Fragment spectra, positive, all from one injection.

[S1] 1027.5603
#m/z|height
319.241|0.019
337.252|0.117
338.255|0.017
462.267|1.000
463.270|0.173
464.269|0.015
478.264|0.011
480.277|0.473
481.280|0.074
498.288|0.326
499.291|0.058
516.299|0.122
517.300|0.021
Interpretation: Tentative composition C52H87N2O14S2+. Class: Steroids and steroid derivatives. (p = 0.62). RT = 250 s.
Peaks:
- 480.277: C26H42NO5S+
- 462.267: C26H40NO4S+

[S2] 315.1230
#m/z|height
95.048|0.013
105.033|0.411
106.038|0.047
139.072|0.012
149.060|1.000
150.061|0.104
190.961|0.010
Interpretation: Likely Diethylene glycol dibenzoate, O=C(OCCOCCOC(=O)c1ccccc1)c1ccccc1 (C18H18O5, [M+H]+). (p = 0.84). RT = 334 s.
Ranked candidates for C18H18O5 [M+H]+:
- Diethylene glycol dibenzoate, O=C(OCCOCCOC(=O)c1ccccc1)c1ccccc1: 0.84
- none of these: 0.16
Peaks:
- 149.060: C9H9O2+ (piece *CCOC(=O)c1ccccc1)
- 105.033: C7H5O+ benzoyl

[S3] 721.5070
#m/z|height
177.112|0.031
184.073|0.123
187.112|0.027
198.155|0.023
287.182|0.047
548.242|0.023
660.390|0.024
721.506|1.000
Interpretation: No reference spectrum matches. Tentative formulas, best first: C36H74NaO12+ 0.08. RT = 420 s

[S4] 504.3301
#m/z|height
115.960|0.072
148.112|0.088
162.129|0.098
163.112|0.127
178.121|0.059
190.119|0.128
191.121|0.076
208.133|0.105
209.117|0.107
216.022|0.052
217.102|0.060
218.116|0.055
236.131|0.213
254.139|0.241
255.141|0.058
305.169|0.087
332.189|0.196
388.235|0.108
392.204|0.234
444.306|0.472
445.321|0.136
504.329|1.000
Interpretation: Tentative composition C27H47NNaO6+. (p = 0.61). RT = 448 s.
Peaks:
- 504.329: C27H47NNaO6+ precursor
- 444.306: C25H43NNaO4+
- 392.204: C19H31NNaO6+
- 254.139: C13H20NO4+
- 209.117: C12H17O3+
- 208.133: C12H18NO2+
- 190.119: C10H17NNaO+
- 178.121: C9H17NNaO+
- 163.112: C11H15O+
- 148.112: C10H14N+

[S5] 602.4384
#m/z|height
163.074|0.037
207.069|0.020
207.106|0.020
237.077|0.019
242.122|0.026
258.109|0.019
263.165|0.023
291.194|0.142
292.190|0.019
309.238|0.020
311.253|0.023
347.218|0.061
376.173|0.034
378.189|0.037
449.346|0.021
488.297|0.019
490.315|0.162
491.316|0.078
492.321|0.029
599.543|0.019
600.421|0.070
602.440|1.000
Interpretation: Tentative composition C34H61NNaO6+. RT = 517 s

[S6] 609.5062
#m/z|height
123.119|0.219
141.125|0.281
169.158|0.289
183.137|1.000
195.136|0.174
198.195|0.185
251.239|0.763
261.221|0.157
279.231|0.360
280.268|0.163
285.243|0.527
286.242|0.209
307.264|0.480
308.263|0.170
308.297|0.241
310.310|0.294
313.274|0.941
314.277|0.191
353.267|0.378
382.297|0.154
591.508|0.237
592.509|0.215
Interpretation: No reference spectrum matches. No formula scored well. Fragments with one fitting formula: 169.158 C11H21O+. RT = 551 s

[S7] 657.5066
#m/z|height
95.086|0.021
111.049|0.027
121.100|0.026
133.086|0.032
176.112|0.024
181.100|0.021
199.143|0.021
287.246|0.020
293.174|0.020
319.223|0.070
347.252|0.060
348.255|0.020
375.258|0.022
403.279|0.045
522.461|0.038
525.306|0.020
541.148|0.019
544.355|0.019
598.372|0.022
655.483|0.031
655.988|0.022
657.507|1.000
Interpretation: Tentative composition C39H70NaO6+. RT = 554 s

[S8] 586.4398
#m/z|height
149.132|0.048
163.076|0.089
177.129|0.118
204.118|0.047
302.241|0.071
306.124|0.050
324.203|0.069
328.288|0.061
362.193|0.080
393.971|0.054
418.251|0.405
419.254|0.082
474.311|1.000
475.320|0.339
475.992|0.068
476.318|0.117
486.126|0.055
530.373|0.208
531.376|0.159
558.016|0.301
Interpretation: Likely formula C36H60NO3P ([M+H]+, ion C36H61NO3P+). Class: Benzene and substituted derivatives. A better scan would help confirm this. (p = 0.73). RT = 561 s.
Peaks:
- 530.373: C32H53NO3P+
- 475.320: C28H46NO3P+•
- 474.311: C28H45NO3P+
- 418.251: C24H37NO3P+
- 306.124: C16H21NO3P+
- 149.132: C11H17+

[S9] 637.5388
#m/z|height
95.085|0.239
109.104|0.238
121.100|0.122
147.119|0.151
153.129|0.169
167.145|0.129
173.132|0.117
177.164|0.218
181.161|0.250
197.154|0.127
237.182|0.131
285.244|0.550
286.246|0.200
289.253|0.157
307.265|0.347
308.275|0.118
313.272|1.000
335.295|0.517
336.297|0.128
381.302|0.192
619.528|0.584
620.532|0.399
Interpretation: Tentative composition C39H73O6+. RT = 570 s

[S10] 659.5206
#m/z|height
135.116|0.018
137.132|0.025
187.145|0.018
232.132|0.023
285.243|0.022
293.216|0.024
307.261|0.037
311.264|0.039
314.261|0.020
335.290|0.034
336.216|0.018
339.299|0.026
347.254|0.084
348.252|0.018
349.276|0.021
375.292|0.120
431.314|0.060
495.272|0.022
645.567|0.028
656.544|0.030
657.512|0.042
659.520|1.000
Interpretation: Tentative composition C39H72NaO6+. Another ion of the same compound would help confirm this. RT = 571 s

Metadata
Organism listed for the study: Chordata
Instrument: maXis
Run details: health: no disease reported; material: feces (bile acid extract); method: C18 reverse phase, ESI positive, maXis Impact HD; extract: methanol (100%); animal group: fish
Dataset: TEST Bile Acids
Accession: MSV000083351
